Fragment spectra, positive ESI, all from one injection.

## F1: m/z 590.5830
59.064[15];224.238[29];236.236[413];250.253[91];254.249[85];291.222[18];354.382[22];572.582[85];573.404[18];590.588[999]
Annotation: A weak lead: Cer 39:1;O2, C39H77NO3, [M+H-H2O]+. RT = 494 s.
Peak formulas, by exact mass: 224.238 = C15H30N+; 236.236 = C16H30N+; 250.253 = C17H32N+; 254.249 = C16H32NO+; 590.588 = C39H76NO2+ precursor

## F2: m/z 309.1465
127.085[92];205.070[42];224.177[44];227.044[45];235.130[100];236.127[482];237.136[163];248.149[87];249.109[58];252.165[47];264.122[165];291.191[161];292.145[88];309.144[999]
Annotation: Not annotated. RT = 28 s

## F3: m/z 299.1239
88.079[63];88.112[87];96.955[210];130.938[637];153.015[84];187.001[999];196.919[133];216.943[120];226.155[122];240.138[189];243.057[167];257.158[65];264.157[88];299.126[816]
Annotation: Low-mass fragments fit 88.112 C5H14N+. RT = 223 s

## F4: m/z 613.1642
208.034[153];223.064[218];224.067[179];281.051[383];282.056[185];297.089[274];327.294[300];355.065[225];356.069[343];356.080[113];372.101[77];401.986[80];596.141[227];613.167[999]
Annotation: Reads as siloxane background ion. RT = 328 s

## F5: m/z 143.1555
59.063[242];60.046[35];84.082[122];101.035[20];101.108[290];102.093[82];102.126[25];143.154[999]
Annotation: Ion formula probably C8H19N2+. The call may need more than this one scan. RT = 297 s.
Peak formulas, by exact mass: 84.082 = C5H10N+ loss of C3H9N; 101.108 = C5H13N2+ loss of C3H6; 143.154 = C8H19N2+ precursor
Possible structures for C8H18N2 [M+H]+ (probability): N,N'-di(propan-2-yl)ethene-1,2-diamine, CC(C)NC=CNC(C)C (0.07); N,N'-di(propan-2-yl)ethanimidamide, CC(=NC(C)C)NC(C)C (0.04); not listed (0.89)

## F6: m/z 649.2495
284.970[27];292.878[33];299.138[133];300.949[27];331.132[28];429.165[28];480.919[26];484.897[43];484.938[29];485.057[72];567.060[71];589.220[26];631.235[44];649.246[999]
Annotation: Precursor loses H2O to 631.235. RT = 22 s

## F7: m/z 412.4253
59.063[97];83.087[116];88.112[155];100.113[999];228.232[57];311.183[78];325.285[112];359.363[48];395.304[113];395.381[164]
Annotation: Low-mass fragments fit 100.113 C6H14N+, 88.112 C5H14N+. RT = 300 s

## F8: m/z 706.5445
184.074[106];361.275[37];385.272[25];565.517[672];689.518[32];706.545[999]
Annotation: Tentative formulas, best first: C38H76NO10+, score 0.71. Under C38H76NO10+: fragments: 689.518 C38H73O10+, 565.517 C36H69O4+, 361.275 C23H37O3+. RT = 419 s

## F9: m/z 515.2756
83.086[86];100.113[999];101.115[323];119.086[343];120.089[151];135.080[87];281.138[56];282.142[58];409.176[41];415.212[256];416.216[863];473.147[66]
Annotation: Low-mass fragments fit 119.086 C9H11+, 100.113 C6H14N+, 83.086 C6H11+. RT = 48 s

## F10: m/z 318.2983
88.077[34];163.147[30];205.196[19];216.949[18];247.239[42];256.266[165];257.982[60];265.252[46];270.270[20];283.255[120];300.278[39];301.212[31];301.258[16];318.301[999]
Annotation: Unknown. RT = 70 s

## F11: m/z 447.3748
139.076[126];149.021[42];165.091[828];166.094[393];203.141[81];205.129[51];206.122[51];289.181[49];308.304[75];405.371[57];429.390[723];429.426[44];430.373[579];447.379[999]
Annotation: Ion formula probably C29H49O3+. The selected precursor is its M+2 isotope peak. RT = 301 s

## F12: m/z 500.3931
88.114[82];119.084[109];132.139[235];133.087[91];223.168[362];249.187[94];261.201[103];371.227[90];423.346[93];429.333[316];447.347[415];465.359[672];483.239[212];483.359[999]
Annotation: Low-mass fragments fit 132.139 C7H18NO+. RT = 48 s

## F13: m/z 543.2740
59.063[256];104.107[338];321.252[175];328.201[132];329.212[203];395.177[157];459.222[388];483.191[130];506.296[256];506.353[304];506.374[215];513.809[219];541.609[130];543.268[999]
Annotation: Low-mass fragments fit 104.107 C5H14NO+. Often a marker: 104.107 (choline); isomers are possible. RT = 139 s

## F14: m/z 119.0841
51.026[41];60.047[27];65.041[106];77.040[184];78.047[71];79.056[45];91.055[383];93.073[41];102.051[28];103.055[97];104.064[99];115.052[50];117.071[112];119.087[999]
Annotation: Low-mass fragments fit 103.055 C8H7+. RT = 36 s

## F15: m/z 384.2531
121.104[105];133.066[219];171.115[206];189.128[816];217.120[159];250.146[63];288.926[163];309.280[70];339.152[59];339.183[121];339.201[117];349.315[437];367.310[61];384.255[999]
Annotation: Composition C24H34NO3+; not identified further. RT = 93 s

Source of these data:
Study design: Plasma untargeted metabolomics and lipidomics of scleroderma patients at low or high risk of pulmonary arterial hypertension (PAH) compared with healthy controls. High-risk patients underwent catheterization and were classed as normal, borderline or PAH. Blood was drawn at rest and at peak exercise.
Sample metadata: run type: pooled QC; method: reversed-phase LC-MS, positive mode, QTOF
Project: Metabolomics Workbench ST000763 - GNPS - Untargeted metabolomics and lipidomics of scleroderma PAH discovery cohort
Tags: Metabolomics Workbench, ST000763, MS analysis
